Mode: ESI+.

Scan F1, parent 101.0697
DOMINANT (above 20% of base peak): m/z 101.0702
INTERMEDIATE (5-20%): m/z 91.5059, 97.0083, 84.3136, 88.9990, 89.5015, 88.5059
Tentative composition C4H9N2O+. A better scan would help confirm this. Elutes at 692 s.

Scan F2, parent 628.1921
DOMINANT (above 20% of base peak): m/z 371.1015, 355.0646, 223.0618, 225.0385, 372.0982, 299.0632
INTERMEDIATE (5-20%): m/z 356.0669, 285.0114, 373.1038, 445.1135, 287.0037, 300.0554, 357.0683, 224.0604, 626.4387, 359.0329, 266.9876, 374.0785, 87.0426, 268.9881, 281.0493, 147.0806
Likely siloxane background ion. Elutes at 684 s.

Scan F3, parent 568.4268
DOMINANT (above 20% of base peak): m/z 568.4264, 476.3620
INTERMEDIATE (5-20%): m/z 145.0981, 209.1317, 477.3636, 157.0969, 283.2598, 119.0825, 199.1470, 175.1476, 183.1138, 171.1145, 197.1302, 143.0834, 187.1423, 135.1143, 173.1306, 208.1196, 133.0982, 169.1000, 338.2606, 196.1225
Neutral losses: C3H9NO2 to 477.3636. Fragments with one fitting formula: 169.1000 C13H13+. Elutes at 691 s.

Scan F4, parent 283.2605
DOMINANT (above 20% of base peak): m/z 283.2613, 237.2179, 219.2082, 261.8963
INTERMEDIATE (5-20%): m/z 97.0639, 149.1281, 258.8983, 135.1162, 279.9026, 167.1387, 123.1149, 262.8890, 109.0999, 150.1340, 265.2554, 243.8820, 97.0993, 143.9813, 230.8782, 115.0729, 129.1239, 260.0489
Tentative composition C18H35O2+. Possibly formed in the source. Elutes at 689 s.
Peak formulas, by exact mass: 283.2613 = precursor; 237.2179 = C16H29O+ (C2H6O lost); 219.2082 = C16H27+ (C2H8O2 lost); 135.1162 = C10H15+; 123.1149 = C9H15+; 115.0729 = C6H11O2+; 109.0999 = C8H13+; 97.0993 = C7H13+; 97.0639 = C6H9O+

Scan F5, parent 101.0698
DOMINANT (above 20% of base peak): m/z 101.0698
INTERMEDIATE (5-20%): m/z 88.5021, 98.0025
Tentative composition C4H9N2O+. A better scan would help confirm this. Elutes at 683 s.

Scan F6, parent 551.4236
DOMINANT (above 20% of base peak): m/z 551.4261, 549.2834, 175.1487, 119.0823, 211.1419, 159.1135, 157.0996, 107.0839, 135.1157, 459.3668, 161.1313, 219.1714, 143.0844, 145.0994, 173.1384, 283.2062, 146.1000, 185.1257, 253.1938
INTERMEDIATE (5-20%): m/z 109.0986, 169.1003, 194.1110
Fragments with one fitting formula: 169.1003 C13H13+, 161.1313 C12H17+, 143.0844 C11H11+, 135.1157 C10H15+. Elutes at 691 s.

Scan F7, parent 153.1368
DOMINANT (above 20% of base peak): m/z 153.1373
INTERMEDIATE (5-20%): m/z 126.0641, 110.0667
Tentative composition C9H17N2+. A better scan would help confirm this. Elutes at 677 s.

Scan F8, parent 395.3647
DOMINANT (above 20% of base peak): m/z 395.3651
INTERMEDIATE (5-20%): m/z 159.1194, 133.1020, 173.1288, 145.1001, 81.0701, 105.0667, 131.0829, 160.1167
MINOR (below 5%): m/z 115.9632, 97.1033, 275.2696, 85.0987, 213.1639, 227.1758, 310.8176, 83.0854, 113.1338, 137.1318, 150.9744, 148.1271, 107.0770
Tentative composition C29H47+. A better scan would help confirm this. Elutes at 692 s.

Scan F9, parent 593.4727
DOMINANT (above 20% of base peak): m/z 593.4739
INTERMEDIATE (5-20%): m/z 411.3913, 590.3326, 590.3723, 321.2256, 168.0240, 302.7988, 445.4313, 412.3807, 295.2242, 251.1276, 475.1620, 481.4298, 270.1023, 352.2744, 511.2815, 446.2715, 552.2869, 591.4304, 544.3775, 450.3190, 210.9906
Tentative composition C36H65O6+. A better scan would help confirm this. Elutes at 688 s.

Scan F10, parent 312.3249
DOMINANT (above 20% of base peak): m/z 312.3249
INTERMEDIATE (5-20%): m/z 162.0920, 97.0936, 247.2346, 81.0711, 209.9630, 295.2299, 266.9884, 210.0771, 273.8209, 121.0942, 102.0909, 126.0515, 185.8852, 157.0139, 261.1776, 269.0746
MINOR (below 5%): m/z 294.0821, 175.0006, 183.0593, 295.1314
Tentative composition C20H42NO+. A better scan would help confirm this. Elutes at 687 s.

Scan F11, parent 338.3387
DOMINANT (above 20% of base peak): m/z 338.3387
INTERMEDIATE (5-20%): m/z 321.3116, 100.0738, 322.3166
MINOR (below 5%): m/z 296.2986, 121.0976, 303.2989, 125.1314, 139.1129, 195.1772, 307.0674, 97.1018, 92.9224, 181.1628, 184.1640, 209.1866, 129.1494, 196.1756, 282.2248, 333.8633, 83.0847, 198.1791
A weak lead: FA 22:1 amide, C22H43NO, [M+H]+. Elutes at 689 s.

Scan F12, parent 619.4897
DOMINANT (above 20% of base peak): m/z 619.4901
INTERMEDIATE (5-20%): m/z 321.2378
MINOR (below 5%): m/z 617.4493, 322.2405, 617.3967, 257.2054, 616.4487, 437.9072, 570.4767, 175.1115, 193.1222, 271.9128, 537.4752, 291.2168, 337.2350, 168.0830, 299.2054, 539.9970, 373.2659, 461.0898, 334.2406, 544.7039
Tentative composition C38H67O6+. A better scan would help confirm this. Elutes at 695 s.

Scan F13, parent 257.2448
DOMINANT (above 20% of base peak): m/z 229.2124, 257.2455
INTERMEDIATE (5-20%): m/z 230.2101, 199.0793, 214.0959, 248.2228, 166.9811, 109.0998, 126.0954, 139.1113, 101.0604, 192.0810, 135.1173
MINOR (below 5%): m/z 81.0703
Likely Ethyl myristate, CCCCCCCCCCCCCC(=O)OCC or a close isomer (C16H32O2, [M+H]+). Likely class: Fatty Acyls. Elutes at 681 s.
Chance of each structure for C16H32O2 [M+H]+: Ethyl myristate, CCCCCCCCCCCCCC(=O)OCC, p=47%; something else, p=53%
Peak formulas, by exact mass: 257.2455 = precursor; 229.2124 = C14H29O2+ (C2H4 lost); 139.1113 = C9H15O+; 109.0998 = C8H13+; 81.0703 = C6H9+

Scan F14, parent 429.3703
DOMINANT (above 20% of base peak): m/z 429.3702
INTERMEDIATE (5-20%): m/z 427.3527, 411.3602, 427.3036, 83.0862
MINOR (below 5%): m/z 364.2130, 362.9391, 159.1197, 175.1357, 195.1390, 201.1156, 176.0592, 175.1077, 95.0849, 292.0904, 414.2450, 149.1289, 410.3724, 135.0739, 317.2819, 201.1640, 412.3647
Tentative composition C29H49O2+. Elutes at 686 s.

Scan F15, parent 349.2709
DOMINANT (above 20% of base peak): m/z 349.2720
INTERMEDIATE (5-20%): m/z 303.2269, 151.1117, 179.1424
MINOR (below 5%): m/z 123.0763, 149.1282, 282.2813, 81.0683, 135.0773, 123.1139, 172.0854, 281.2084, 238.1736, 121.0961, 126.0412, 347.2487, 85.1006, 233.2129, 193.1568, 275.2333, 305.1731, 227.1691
Tentative composition C22H37O3+. Elutes at 684 s.

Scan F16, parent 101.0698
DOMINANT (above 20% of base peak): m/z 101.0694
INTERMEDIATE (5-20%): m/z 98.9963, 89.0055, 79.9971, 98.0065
Tentative composition C4H9N2O+. A better scan would help confirm this. Elutes at 692 s.

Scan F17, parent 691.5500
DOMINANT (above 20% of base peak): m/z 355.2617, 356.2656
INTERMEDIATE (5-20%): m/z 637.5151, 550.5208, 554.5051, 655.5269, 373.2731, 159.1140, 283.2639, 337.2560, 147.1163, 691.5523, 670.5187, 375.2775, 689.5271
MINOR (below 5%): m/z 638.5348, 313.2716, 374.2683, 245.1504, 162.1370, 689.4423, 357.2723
Ion C42H75O7+, likely [M+H]+ of C42H74O7; structure open. Elutes at 689 s.
Chance of each structure for C42H74O7 [M+H]+: CCCCCCC(O)CCCCCCCCCCC(=O)OC1CCC2(C)C(C1)CC(O)C1C2CC(O)C2(C)C(C(C)CCC(=O)O)CCC12 (in silico), p=13%; CC(CCC(=O)OCCCCCCCCCCCCCCCCCC(=O)O)C1CCC2C3C(O)CC4CC(O)CCC4(C)C3CC(O)C12C (in silico), p=6%; something else, p=81%
Peak formulas, by exact mass: 691.5523 = precursor; 655.5269 = C42H71O5+ (2 H2O lost); 637.5151 = C42H69O4+ (3 H2O lost); 373.2731 = C24H37O3+; 357.2723 = C24H37O2+; 355.2617 = C24H35O2+; 337.2560 = C17H37O6+; 313.2716 = C19H37O3+; 245.1504 = C16H21O2+; 159.1140 = C12H15+; 147.1163 = C11H15+

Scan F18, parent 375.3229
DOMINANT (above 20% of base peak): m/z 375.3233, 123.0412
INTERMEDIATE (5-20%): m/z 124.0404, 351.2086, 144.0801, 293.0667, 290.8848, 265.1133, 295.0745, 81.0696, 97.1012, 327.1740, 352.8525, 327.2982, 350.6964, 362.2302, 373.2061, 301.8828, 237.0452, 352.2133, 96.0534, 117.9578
Tentative composition C25H43O2+. A better scan would help confirm this. Elutes at 690 s.

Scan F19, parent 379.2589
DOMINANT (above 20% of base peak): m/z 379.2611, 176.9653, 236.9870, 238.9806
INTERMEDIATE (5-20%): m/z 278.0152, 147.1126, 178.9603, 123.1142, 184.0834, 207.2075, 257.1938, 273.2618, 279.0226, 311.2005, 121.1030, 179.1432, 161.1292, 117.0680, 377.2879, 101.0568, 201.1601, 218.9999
Ion formula C24H36NaO2+; adduct and structure open. This ion alone may not settle the call. Elutes at 679 s.

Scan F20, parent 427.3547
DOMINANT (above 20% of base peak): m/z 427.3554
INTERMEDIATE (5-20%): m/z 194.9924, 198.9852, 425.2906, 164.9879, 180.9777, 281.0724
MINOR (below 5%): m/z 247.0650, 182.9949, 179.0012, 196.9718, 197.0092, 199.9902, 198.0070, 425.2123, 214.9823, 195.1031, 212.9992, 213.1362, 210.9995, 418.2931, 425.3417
Tentative composition C29H47O2+. A better scan would help confirm this. Elutes at 694 s.

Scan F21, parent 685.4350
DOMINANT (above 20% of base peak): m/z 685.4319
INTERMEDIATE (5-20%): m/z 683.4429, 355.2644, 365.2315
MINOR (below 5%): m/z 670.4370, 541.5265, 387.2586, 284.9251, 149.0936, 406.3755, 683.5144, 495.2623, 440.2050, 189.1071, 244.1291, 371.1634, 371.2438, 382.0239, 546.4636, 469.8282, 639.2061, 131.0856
Ion formula C42H63NaO4P+; adduct and structure open. This ion alone may not settle the call. Elutes at 687 s.

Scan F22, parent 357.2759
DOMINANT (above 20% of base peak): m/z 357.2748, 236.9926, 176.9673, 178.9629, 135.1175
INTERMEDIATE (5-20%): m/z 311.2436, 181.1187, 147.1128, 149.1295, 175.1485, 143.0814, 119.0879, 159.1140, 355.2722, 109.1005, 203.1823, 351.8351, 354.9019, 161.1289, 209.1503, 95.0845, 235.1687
Tentative composition C24H37O2+. Elutes at 679 s.

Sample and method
Organism: Mus musculus
Instrument: maXis
Preparation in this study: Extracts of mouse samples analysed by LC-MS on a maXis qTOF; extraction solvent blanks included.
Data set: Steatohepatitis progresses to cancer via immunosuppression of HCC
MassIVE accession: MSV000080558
